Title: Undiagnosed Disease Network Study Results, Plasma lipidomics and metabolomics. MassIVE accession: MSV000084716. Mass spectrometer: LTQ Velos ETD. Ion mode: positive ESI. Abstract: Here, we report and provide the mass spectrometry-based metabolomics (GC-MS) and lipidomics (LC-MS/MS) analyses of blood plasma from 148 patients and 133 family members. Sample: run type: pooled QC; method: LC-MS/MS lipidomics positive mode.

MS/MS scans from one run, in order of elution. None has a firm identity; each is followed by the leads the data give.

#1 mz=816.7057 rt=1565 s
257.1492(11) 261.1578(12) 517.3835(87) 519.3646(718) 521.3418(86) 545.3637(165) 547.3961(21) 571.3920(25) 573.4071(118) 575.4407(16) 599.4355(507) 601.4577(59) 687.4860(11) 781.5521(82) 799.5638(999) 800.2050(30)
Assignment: Best ion formula, uncertain: C51H94NO6+. A better scan would help confirm this. Much of the strong signal is not assigned to this ion.

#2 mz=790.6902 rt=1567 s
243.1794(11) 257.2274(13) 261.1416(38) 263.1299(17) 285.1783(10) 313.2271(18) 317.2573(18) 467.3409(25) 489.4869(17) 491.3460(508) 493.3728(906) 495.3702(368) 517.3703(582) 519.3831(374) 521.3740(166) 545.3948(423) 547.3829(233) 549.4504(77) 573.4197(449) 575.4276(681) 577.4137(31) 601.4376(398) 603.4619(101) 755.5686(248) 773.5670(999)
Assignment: Ion formula C49H92NO6+; adduct and structure open. A better scan would help confirm this. Much of the strong signal is not assigned to this ion.

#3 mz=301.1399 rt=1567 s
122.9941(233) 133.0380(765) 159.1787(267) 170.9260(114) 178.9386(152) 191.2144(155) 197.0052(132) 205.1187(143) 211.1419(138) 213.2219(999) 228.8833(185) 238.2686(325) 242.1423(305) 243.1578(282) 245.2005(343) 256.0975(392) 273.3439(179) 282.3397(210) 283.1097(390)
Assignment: Best ion formula, uncertain: C16H22NaO4+. A better scan would help confirm this.

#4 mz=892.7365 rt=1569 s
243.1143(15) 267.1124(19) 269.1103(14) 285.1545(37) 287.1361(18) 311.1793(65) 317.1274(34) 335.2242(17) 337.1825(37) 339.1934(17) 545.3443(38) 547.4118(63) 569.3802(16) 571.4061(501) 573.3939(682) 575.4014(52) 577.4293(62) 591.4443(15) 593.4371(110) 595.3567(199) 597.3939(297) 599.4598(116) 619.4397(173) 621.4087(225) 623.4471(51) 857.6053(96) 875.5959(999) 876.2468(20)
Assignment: Ion formula C57H98NO6+; adduct and structure open. A better scan would help confirm this. Much of the strong signal is not assigned to this ion.

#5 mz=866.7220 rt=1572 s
285.2370(40) 293.2979(33) 311.2350(68) 317.2426(35) 337.3280(26) 339.2877(30) 519.4358(68) 521.4423(999) [C32H59NO4+•] 545.4571(300) [C35H61O4+] 547.4500(264) [C38H59O2+] 551.5444(22) 567.4146(65) 569.4343(97) 571.4788(116) 573.4890(51) 575.4817(23) 593.5052(170) 595.4410(81) 597.4957(65) 599.5175(218) 601.6082(64) 621.4699(96) 623.4677(93) [C40H63O5+] 625.5192(69) [C41H69O4+] 649.5509(32) 831.6624(88) 849.6659(859) 866.7249(124) [precursor]
Assignment: Best ion formula, uncertain: C55H96NO6+. (p = 0.66)

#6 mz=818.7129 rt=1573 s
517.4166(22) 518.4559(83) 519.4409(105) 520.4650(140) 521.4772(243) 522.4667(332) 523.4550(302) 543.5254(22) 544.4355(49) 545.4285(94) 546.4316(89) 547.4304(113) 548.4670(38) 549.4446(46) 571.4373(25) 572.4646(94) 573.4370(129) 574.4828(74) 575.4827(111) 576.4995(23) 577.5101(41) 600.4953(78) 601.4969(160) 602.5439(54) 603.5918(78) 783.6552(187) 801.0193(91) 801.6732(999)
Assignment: Best ion formula, uncertain: C51H94NO6+. The selected precursor is its M+2 isotope peak.

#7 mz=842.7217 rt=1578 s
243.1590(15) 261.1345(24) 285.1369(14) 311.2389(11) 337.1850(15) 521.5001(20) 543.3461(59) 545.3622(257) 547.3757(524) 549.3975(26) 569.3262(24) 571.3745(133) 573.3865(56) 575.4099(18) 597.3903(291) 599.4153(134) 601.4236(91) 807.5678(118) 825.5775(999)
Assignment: Ion formula C53H96NO6+; adduct and structure open. A better scan would help confirm this. Much of the strong signal is not assigned to this ion.

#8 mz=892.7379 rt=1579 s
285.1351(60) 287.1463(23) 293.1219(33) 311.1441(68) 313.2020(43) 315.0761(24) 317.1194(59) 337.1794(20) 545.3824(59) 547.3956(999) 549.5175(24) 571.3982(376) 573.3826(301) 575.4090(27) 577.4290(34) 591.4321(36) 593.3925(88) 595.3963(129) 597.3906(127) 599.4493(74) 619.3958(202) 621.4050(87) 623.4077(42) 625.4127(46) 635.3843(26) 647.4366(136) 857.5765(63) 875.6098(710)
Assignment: Best ion formula, uncertain: C57H98NO6+. A better scan would help confirm this.

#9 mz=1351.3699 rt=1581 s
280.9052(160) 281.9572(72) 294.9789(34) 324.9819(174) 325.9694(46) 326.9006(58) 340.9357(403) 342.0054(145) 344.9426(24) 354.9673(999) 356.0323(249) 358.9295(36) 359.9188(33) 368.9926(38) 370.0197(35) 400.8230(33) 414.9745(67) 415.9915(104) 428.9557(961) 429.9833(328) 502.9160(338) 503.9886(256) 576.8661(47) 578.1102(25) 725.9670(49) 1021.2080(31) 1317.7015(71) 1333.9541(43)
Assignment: Likely siloxane background ion. A better scan would help confirm this. (p = 0.93)

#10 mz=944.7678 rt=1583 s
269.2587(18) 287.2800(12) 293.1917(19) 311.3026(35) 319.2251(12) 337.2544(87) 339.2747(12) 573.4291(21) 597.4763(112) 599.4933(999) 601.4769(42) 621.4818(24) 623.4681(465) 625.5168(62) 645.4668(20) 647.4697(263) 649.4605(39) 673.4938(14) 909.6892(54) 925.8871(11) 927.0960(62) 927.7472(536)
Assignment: Ion formula C61H102NO6+; adduct and structure open.

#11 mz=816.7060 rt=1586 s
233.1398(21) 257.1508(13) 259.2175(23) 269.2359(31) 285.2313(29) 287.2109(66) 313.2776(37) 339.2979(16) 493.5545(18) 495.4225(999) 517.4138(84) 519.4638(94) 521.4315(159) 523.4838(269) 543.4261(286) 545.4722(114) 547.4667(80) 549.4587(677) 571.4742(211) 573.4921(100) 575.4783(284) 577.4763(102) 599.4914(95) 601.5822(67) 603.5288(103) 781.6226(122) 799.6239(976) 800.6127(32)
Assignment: Best ion formula, uncertain: C51H94NO6+. Much of the strong signal is not assigned to this ion.

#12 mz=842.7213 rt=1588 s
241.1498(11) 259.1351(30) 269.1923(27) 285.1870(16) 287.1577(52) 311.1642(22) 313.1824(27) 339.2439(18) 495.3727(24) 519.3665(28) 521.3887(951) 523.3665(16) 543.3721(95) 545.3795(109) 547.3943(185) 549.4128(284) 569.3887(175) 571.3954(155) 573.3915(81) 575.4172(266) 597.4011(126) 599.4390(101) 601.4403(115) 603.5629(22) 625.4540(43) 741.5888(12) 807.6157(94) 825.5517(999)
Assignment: Ion formula C53H96NO6+; adduct and structure open. A better scan would help confirm this.

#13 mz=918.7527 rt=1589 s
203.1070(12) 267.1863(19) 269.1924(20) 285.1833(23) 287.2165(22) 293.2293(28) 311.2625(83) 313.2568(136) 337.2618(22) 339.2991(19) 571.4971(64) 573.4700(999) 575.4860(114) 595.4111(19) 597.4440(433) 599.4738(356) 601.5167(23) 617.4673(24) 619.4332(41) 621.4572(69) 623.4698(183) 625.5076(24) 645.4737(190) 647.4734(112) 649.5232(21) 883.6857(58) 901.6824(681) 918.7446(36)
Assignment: Ion formula C59H100NO6+; adduct and structure open. A better scan would help confirm this.

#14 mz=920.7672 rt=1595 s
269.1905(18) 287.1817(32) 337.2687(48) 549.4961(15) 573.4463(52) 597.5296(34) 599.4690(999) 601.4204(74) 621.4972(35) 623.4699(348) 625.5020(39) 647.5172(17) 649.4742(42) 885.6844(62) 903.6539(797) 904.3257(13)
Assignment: Best ion formula, uncertain: C59H102NO6+.

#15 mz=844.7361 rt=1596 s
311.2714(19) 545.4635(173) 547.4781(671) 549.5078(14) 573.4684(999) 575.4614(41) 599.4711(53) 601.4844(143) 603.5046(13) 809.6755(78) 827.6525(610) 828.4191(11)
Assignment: Ion formula C53H98NO6+; adduct and structure open. Much of the strong signal is not assigned to this ion.

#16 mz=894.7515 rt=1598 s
267.2768(25) 269.2473(20) 285.2393(34) 287.2747(39) 311.2797(16) 313.2845(37) 337.3169(30) 339.3918(19) 547.4768(53) 571.4987(27) 573.5305(753) 575.5060(807) [C40H65NO+•] 577.4983(20) 595.4715(85) [C39H63O4+] 597.4911(204) 599.5222(138) [C36H71O6+] 601.6057(48) 621.4795(201) 623.5404(176) [C42H71O3+] 625.5698(20) 859.7054(76) 877.7147(999)
Assignment: Ion formula C57H100NO6+; adduct and structure open. Class: Glycerolipids. (p = 1.00)

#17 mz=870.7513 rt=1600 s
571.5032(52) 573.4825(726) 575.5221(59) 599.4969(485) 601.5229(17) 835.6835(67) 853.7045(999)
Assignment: Ion formula C55H100NO6+; adduct and structure open. A better scan would help confirm this. Much of the strong signal is not assigned to this ion.

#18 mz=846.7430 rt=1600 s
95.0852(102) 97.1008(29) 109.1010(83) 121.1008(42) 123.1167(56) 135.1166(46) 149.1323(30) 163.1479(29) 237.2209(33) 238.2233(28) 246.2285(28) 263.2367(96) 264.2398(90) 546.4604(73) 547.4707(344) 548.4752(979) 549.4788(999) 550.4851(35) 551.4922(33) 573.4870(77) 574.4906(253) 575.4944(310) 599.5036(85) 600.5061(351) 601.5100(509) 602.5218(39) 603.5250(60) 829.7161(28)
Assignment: Ion formula C53H98NO6+; adduct and structure open. The selected precursor is its M+2 isotope peak.

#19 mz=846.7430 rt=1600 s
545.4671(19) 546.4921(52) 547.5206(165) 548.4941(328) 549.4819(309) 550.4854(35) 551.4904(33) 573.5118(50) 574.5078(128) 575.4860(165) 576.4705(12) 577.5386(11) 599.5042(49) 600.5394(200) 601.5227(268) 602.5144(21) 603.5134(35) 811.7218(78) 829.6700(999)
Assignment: Ion formula C53H98NO6+; adduct and structure open. The selected precursor is its M+2 isotope peak.
